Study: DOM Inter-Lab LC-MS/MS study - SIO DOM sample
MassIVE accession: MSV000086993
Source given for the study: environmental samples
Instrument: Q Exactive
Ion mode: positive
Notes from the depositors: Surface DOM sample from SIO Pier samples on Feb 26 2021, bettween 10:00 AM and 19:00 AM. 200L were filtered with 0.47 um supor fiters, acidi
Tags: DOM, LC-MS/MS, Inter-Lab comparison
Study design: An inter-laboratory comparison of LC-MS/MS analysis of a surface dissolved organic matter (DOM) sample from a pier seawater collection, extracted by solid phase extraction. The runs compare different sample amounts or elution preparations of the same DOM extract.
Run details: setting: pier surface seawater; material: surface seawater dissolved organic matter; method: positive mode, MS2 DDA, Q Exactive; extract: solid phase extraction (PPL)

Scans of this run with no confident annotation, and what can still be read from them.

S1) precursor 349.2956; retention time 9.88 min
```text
#1 [57.0701, 31.9] "C4H9+"
#2 [71.0856, 24.3] "C5H11+"
#3 [85.1013, 22.9] "C6H13+"
#4 [89.0599, 100.0]
#5 [95.0859, 12.9] "C7H11+"
#6 [109.1014, 15.4] "C8H13+"
#7 [123.0805, 11.2]
#8 [133.0860, 32.1]
#9 [195.1226, 26.3] "C8H19O5+"
#10 [331.2641, 10.3]
```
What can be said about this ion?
Tentatively 2-[2-[2-(2-undecoxyethoxy)ethoxy]ethoxy]ethanol, CCCCCCCCCCCOCCOCCOCCOCCO or a related isomer (C19H40O5, [M+H]+).
Possible structures for C19H40O5 [M+H]+ (probability): 2-[2-[2-(2-undecoxyethoxy)ethoxy]ethoxy]ethanol, CCCCCCCCCCCOCCOCCOCCOCCO (51%); 2-[2-[2-[2-(3-methyldecoxy)ethoxy]ethoxy]ethoxy]ethanol, CCCCCCCC(C)CCOCCOCCOCCOCCO (5%); other (44%)

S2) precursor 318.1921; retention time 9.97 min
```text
#1 [95.0857, 31.0] "C7H11+"
#2 [97.0651, 100.0] "C6H9O+"
#3 [99.0443, 95.1] "C5H7O2+"
#4 [101.0601, 59.6] "C5H9O2+"
#5 [109.0650, 29.6] "C7H9O+"
#6 [113.0600, 37.7] "C6H9O2+"
#7 [115.0756, 46.9] "C6H11O2+"
#8 [123.0805, 36.0]
#9 [137.0961, 24.5] "C9H13O+"
#10 [157.0861, 41.2] "C8H13O3+"
```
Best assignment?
Ion C15H28NO6+, likely [M+NH4]+ of C15H24O6; structure open.
Possible structures for C15H24O6 [M+NH4]+ (probability): CC=COC1C(C2COC(C)(C)O2)OC2OC(C)(C)OC21 (10%); other (90%)

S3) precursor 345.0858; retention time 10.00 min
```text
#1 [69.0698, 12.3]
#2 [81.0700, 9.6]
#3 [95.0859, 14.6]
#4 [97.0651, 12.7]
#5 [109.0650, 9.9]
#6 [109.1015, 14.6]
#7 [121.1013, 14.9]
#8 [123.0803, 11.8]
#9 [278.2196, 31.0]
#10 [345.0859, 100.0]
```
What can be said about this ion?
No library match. No confident formula. Low-mass fragments fit 109.1015 C8H13+, 109.0650 C7H9O+, 97.0651 C6H9O+, 95.0859 C7H11+, 81.0700 C6H9+, 69.0698 C5H9+.

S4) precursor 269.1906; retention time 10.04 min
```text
#1 [69.0699, 4.3] "C5H9+"
#2 [95.0858, 13.9] "C7H11+"
#3 [109.1014, 5.6] "C8H13+"
#4 [121.1014, 4.1]
#5 [123.0806, 5.4]
#6 [171.0803, 8.9] "C12H11O+ (C7H14 lost)"
#7 [175.1118, 5.6] "C12H15O+ (C7H10 lost)"
#8 [213.1273, 21.0] "C15H17O+ (C4H8 lost)"
#9 [227.1432, 15.1] "C16H19O+ (C3H6 lost)"
#10 [269.1900, 100.0] "C19H25O+ (precursor)"
```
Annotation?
Tentative composition C19H25O+.

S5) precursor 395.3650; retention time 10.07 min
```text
#1 [69.0699, 10.0] "C5H9+"
#2 [81.0700, 9.4] "C6H9+"
#3 [83.0856, 9.4] "C6H11+"
#4 [95.0858, 15.4] "C7H11+"
#5 [109.1015, 19.4] "C8H13+"
#6 [123.0807, 11.6]
#7 [123.1169, 9.1] "C9H15+"
#8 [196.1694, 100.0] "C12H22NO+"
#9 [213.1962, 36.1] "C12H25N2O+"
#10 [395.3609, 10.1] "C24H47N2O2+ (precursor)"
```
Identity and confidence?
Tentative composition C24H47N2O2+.

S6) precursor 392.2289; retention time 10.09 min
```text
#1 [95.0858, 43.0] "C7H11+"
#2 [97.0651, 100.0] "C6H9O+"
#3 [99.0443, 71.1] "C5H7O2+"
#4 [101.0600, 45.6] "C5H9O2+"
#5 [109.0650, 34.5] "C7H9O+"
#6 [111.0444, 39.1] "C6H7O2+"
#7 [111.0807, 34.5] "C7H11O+"
#8 [113.0599, 71.8] "C6H9O2+"
#9 [115.0756, 45.3] "C6H11O2+"
#10 [123.0805, 50.5]
```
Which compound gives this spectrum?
Tentative composition C18H34NO8+.

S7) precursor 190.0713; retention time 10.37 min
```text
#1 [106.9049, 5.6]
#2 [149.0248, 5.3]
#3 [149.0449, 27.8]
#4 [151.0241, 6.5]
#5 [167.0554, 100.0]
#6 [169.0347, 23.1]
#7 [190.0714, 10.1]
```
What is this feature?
Reads as siloxane background ion.

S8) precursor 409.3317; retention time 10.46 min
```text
#1 [69.0699, 19.2] "C5H9+"
#2 [83.0857, 17.8] "C6H11+"
#3 [95.0858, 25.1] "C7H11+"
#4 [109.1015, 29.3] "C8H13+"
#5 [121.1013, 14.4]
#6 [123.0806, 20.0]
#7 [123.1169, 19.7] "C9H15+"
#8 [210.1852, 100.0]
#9 [227.2121, 27.1]
#10 [391.3211, 22.5] "C25H43O3+ (H2O lost)"
```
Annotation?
Tentative composition C25H45O4+.
